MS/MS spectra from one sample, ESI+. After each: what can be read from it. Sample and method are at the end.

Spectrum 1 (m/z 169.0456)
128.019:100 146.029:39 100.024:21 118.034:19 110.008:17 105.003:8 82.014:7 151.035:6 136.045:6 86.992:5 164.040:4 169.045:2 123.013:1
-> Reads as magnesium adduct ion (MgC5H9N2O3+). tR 33 s.

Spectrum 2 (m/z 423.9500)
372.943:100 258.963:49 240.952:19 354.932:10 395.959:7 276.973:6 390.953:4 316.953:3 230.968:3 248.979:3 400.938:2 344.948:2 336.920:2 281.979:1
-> Reads as inorganic or metal-containing ion. tR 34 s.

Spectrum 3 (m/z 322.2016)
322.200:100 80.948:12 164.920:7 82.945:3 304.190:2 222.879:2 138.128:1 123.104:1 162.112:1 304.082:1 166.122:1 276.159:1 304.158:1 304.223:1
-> Ion formula probably C18H28NO4+. This scan alone may not settle the call. tR 43 s.

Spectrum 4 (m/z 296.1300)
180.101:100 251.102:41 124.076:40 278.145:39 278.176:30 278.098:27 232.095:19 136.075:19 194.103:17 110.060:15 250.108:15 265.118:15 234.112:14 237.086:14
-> Small ions: 124.076 C7H10NO+, 110.060 C6H8NO+. No confident formula. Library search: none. tR 49 s.

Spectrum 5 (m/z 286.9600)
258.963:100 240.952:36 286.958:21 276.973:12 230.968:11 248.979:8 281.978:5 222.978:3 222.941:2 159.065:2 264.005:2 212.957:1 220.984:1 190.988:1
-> Reads as inorganic or metal-containing ion. tR 34 s.

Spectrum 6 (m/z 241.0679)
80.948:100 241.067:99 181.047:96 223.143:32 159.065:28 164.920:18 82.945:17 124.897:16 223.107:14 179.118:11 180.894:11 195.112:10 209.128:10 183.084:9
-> The ion is C9H14NaO6+. This scan alone may not settle the call. tR 37 s.

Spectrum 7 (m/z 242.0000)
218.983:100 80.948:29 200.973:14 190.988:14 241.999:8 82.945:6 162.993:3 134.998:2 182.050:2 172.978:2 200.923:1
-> Reads as inorganic or metal-containing ion. tR 36 s.

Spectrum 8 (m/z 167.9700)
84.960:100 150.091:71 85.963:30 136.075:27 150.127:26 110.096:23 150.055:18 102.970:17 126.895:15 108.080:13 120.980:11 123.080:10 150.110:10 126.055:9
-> No confident formula. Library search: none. tR 37 s.

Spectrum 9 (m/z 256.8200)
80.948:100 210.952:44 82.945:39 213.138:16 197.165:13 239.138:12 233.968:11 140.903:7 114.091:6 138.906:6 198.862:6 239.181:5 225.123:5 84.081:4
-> Reads as inorganic or metal-containing ion. This scan alone may not settle the call. tR 38 s.

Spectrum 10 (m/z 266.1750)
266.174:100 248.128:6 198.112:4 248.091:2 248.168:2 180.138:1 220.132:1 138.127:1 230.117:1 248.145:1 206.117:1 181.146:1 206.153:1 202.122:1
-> The ion is C15H24NO3+. This scan alone may not settle the call. tR 40 s.

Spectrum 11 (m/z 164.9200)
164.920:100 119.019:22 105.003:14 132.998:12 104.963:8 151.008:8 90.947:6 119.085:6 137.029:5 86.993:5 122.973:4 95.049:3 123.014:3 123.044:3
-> No confident formula. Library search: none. tR 50 s.

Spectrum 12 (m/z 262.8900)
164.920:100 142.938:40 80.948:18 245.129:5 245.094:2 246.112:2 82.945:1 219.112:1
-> Reads as inorganic or metal-containing ion. This scan alone may not settle the call. tR 48 s.

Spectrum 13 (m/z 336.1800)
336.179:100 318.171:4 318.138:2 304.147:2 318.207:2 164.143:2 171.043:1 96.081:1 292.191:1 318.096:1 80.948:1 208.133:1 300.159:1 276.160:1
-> Ion formula probably C18H26NO5+. tR 39 s.

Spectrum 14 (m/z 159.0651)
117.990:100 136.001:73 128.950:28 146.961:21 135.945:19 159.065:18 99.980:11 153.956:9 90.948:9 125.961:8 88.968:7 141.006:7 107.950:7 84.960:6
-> Likely formula C7H10O4 ([M+H]+, ion C7H11O4+). Much of the strong signal is not assigned to this ion. tR 32 s.

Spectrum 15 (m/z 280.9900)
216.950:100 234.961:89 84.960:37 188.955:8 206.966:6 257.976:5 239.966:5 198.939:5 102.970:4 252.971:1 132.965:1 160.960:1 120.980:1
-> Reads as inorganic or metal-containing ion. tR 34 s.

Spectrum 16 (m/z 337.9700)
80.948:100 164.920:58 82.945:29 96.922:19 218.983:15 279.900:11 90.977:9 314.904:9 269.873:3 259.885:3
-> Reads as inorganic or metal-containing ion. tR 35 s.

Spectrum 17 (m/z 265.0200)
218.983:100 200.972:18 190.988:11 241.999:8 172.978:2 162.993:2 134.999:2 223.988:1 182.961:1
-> Reads as inorganic or metal-containing ion. tR 34 s.

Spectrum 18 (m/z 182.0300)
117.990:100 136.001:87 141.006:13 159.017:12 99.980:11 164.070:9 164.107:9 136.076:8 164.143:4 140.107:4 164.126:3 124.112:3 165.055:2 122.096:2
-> No confident formula. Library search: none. tR 38 s.

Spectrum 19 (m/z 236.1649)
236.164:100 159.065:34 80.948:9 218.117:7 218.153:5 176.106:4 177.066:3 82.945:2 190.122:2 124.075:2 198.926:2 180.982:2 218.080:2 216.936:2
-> Ion formula probably C14H22NO2+. This scan alone may not settle the call. tR 43 s.

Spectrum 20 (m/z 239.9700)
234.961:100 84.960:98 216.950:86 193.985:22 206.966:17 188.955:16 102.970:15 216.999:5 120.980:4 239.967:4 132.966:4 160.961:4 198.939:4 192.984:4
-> Reads as inorganic or metal-containing ion. tR 33 s.

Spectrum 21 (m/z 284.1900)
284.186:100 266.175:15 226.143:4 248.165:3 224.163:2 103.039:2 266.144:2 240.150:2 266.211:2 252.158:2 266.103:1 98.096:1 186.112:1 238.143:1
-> Small ions: 98.096 C6H12N+. No confident formula. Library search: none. tR 39 s.

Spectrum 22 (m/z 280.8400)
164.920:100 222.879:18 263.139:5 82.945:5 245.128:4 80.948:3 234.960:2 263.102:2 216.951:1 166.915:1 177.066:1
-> Reads as inorganic or metal-containing ion. tR 44 s.

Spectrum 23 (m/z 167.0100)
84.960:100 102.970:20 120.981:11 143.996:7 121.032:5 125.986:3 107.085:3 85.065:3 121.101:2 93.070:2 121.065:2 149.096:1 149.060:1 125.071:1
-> Reads as calcium adduct ion (CaC3H8N2O2Na+). tR 49 s.

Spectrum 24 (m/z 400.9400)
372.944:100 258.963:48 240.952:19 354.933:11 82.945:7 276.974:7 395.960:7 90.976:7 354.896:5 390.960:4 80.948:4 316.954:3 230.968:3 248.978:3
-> Reads as inorganic or metal-containing ion. tR 35 s.

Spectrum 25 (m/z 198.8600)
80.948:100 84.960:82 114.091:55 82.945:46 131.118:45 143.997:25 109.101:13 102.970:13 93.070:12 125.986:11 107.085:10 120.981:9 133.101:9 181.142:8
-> Reads as inorganic or metal-containing ion. This scan alone may not settle the call. tR 39 s.

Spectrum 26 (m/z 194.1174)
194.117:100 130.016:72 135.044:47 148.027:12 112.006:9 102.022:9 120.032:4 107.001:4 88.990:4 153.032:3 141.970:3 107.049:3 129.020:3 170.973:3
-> Ion formula probably C11H16NO2+. tR 32 s.

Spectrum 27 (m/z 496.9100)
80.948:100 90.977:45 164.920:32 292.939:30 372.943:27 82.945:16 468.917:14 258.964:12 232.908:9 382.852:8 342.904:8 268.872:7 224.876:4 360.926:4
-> Reads as inorganic or metal-containing ion. tR 35 s.

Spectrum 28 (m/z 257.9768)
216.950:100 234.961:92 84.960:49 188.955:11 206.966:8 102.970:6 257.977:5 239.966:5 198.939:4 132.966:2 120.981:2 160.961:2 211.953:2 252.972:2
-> Reads as inorganic or metal-containing ion. tR 33 s.

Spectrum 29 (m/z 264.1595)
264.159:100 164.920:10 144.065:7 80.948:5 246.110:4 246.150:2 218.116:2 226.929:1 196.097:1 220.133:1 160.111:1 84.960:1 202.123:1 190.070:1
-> Ion formula probably C15H22NO3+. This scan alone may not settle the call. tR 45 s.
